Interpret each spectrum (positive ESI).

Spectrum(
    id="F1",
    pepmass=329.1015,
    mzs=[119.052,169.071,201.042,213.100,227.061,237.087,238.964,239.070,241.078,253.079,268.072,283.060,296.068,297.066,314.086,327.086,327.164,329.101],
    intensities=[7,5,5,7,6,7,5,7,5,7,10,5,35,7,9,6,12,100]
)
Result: Ion formula probably C18H17O6+. tR 4.5 min.

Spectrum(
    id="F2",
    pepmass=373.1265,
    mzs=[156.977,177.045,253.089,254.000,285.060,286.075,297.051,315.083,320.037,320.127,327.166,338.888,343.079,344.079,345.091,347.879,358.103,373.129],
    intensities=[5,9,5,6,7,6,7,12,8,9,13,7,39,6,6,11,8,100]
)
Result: The ion is C20H21O7+. A better scan would help confirm this. tR 4.6 min.

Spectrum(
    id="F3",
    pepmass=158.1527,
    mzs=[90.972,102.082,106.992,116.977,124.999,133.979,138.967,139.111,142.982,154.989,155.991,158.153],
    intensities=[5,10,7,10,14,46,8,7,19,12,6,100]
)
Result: Ion formula probably C9H20NO+. A better scan would help confirm this. tR 4.6 min.

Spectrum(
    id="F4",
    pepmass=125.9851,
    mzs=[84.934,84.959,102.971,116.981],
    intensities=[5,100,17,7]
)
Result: Probably not a sample metabolite as such: calcium adduct ion, CaC3H4NO2+. A better scan would help confirm this. tR 4.7 min.

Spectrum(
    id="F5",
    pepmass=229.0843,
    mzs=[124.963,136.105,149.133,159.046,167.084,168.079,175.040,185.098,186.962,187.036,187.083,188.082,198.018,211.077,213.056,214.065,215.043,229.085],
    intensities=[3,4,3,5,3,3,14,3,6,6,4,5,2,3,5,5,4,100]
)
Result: The ion is C14H13O3+. A better scan would help confirm this. tR 4.7 min.

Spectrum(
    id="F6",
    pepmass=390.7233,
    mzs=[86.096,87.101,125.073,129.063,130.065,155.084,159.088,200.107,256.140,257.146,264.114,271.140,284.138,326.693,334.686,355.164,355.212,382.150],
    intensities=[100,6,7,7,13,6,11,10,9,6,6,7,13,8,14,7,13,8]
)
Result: By mass alone: 130.065 C9H8N+, 86.096 C5H12N+. Often a marker: 86.096 (leucine or isoleucine immonium); isomers are possible. No confident formula. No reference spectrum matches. tR 4.7 min.

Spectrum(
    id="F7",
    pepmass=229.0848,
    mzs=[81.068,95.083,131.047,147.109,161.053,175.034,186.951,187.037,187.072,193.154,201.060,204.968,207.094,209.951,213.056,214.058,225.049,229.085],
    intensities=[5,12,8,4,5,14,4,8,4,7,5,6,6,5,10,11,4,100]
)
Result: The ion is C14H13O3+. A better scan would help confirm this. tR 4.7 min.

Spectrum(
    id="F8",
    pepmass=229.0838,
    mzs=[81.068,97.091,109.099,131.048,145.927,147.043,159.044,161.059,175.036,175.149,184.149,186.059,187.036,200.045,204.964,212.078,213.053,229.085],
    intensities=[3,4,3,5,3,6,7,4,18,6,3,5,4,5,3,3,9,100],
    label=["C6H9+","","","C9H7O+ (C5H6O2 lost)","","C9H7O2+ (C5H6O lost)","C10H7O2+ (C4H6O lost)","C10H9O2+ (C4H4O lost)","C10H7O3+ (C4H6 lost)","","","","C11H7O3+ (C3H6 lost)","","","","C13H9O3+ (CH4 lost)","C14H13O3+ (precursor)"]
)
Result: The ion is C14H13O3+. A better scan would help confirm this. tR 4.7 min.
Ranked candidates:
- 8% Marmesin, CC(C)(O)C1Cc2cc3ccc(=O)oc3cc2O1 as [M+H-H2O]+
- 5% angenomalin, C=C(C)C1Cc2c(ccc3ccc(=O)oc23)O1 as [M+H]+
- 4% 2-prop-1-en-2-yl-2,3-dihydrofuro[2,3-g]chromen-6-one, C=C(C)C1Cc2cc3oc(=O)ccc3cc2O1 as [M+H]+
- 83% not listed

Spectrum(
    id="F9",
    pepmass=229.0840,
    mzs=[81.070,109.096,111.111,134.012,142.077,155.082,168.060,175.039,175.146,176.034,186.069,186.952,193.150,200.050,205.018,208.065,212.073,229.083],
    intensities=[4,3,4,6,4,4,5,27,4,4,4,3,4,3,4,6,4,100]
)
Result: The ion is C14H13O3+. A better scan would help confirm this. tR 4.8 min.

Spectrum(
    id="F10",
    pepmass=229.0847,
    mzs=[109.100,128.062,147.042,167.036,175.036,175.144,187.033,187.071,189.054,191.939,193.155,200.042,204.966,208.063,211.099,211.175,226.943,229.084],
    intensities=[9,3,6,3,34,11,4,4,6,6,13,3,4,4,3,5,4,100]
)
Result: The ion is C14H13O3+. A better scan would help confirm this. tR 4.8 min.

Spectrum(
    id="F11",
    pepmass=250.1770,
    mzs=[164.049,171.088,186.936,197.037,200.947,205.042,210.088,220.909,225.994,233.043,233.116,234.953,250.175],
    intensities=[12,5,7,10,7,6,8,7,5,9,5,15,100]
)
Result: Ion formula probably C13H25NNaO2+. This ion alone may not settle the call. tR 4.8 min.

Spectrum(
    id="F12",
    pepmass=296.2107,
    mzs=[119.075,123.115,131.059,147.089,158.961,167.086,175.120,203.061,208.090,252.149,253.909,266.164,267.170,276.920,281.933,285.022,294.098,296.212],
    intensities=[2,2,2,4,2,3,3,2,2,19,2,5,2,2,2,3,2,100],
    label=["","C9H15+","C8H7N2+","C9H11N2+","","","C11H15N2+","","","C16H18N3+ (C3H8 lost)","","C17H20N3+ (C2H6 lost)","","","","","","C19H26N3+ (precursor)"]
)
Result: C19H26N3+; most likely C19H25N3 as [M+H]+. No structure assigned. A better scan would help confirm this. tR 4.8 min.
Ranked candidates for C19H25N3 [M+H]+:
- 9% CCN(CC)c1ccc(C(=N)c2ccc(N(C)C)cc2)cc1
- 3% 4-(1,3-dimethyl-2H-benzimidazol-2-yl)-N,N-diethylaniline, CCN(CC)c1ccc(C2N(C)c3ccccc3N2C)cc1
- 88% not listed

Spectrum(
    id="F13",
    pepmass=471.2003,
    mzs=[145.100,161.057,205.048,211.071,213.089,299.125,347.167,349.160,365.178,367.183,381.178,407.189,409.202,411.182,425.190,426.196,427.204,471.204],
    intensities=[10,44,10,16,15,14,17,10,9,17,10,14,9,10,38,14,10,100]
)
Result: Mass differences fit CO2 to 427.204, CH2O2 to 425.190. No confident formula. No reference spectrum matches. tR 4.8 min.

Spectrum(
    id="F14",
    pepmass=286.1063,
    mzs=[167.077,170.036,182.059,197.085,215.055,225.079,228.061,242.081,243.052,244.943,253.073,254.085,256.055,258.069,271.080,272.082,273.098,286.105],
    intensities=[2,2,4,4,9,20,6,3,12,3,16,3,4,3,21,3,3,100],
    label=["","","C12H8NO+","","","","","C14H12NO3+ (C2H4O lost)","","","","","","","","","","C16H16NO4+ (precursor)"]
)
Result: C16H16NO4+; most likely C16H15NO4 as [M+H]+. No structure assigned. A better scan would help confirm this. tR 4.9 min.
Ranked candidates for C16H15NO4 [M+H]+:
- 9% Arborinine, COc1cc2c(c(O)c1OC)c(=O)c1ccccc1n2C
- 6% 2-hydroxy-1,3-dimethoxy-10-methylacridin-9-one, COc1cc2c(c(OC)c1O)c(=O)c1ccccc1n2C
- 5% 1-Hydroxy-3,4-dimethoxy-10-methylacridan-9-one, COc1cc(O)c2c(=O)c3ccccc3n(C)c2c1OC
- 80% not listed

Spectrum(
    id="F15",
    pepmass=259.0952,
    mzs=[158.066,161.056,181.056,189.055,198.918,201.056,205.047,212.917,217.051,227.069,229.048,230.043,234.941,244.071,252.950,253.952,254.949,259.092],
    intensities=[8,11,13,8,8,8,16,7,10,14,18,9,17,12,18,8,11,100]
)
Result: Ion formula probably C15H15O4+. tR 4.9 min.

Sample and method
Source: Citrus sinensis
Instrument: maXis 4G
Preparation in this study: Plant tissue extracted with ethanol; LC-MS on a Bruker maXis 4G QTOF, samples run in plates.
This injection: strain: Parson Brown; hlb disease rating: 3; genotype: rootstock: Sour Orange; material: Roots; health: Sick
Dataset: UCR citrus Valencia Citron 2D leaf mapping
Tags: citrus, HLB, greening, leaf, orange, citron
